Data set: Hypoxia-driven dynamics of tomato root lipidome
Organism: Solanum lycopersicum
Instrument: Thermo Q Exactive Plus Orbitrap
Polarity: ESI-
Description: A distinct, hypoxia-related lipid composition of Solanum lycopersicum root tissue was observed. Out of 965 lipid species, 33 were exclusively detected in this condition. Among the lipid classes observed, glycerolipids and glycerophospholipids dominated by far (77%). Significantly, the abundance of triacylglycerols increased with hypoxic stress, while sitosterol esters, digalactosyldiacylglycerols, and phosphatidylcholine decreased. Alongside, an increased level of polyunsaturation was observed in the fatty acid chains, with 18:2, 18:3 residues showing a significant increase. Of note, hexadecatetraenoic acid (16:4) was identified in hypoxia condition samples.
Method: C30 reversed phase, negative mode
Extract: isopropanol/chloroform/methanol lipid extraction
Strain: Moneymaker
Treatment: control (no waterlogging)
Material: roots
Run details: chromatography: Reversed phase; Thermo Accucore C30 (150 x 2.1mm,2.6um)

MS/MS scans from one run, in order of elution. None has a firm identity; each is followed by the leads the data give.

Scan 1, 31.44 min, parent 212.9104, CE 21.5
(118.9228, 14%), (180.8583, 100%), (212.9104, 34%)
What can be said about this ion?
Reads as inorganic or metal-containing ion. (p = 0.80) The spectrum may be mixed.

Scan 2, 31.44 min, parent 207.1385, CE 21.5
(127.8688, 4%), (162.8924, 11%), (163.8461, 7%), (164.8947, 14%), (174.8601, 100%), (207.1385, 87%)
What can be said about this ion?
Reads as inorganic or metal-containing ion. (p = 0.80) The spectrum may be mixed.

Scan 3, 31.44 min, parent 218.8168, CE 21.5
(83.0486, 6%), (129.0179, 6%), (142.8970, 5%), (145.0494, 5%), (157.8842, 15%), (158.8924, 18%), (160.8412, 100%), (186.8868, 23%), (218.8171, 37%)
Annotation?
Reads as inorganic or metal-containing ion. (p = 0.80) The spectrum may be mixed.

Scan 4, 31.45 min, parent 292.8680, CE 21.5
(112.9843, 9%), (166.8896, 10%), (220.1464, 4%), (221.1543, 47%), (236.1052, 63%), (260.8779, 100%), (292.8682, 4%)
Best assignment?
Reads as inorganic or metal-containing ion. (p = 0.80) The spectrum may be mixed.

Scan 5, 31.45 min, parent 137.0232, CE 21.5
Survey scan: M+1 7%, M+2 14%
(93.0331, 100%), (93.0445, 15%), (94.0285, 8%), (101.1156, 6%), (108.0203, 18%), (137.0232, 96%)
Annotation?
Mass differences fit CO2 to 93.0331.

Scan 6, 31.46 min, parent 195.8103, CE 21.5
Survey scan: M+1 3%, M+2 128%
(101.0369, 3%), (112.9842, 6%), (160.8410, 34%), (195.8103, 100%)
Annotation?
Reads as inorganic or metal-containing ion. (p = 0.80)

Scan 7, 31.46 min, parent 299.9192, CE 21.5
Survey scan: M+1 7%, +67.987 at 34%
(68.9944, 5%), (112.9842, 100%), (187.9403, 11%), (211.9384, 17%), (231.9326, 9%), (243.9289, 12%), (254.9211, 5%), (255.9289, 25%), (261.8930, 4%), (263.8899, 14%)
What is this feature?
Reads as inorganic or metal-containing ion. (p = 0.80)

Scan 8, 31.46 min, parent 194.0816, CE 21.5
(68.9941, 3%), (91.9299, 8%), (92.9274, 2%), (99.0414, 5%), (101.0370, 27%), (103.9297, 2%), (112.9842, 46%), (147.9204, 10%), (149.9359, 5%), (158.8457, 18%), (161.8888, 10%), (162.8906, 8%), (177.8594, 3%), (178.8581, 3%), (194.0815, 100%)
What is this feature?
Reads as inorganic or metal-containing ion. A better scan would help confirm this. (p = 0.78) The spectrum may be mixed.

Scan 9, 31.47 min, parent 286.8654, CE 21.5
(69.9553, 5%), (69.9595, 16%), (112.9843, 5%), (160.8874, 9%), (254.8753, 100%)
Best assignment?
Reads as inorganic or metal-containing ion. A better scan would help confirm this. (p = 0.78)

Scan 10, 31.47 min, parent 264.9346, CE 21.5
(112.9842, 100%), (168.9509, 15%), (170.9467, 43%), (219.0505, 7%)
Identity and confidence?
Reads as inorganic or metal-containing ion. (p = 0.80)

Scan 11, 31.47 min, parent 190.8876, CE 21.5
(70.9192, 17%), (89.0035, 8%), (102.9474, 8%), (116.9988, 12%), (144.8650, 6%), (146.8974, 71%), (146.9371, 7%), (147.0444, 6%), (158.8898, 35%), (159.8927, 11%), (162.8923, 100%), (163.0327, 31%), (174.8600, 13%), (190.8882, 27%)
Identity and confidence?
Reads as inorganic or metal-containing ion. (p = 0.80) The spectrum may be mixed.

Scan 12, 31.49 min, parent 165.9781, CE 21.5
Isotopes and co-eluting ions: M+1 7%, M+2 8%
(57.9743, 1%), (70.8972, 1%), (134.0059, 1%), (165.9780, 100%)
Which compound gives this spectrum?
Reads as inorganic or metal-containing ion. A better scan would help confirm this. (p = 0.78)

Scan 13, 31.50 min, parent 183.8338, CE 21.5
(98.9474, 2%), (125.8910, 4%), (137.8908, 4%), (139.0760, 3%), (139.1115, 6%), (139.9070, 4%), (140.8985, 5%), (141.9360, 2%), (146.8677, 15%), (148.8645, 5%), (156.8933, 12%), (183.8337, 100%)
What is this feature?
Reads as inorganic or metal-containing ion. (p = 0.80)

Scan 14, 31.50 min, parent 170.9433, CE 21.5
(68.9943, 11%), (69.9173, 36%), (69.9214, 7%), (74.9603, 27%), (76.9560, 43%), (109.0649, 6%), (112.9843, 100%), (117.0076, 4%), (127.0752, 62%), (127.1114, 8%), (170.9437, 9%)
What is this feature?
Reads as inorganic or metal-containing ion. (p = 0.80) The spectrum may be mixed.

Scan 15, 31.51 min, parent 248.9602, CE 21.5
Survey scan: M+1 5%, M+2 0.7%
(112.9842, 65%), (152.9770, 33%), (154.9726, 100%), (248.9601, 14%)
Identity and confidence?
Reads as inorganic or metal-containing ion. (p = 0.80)
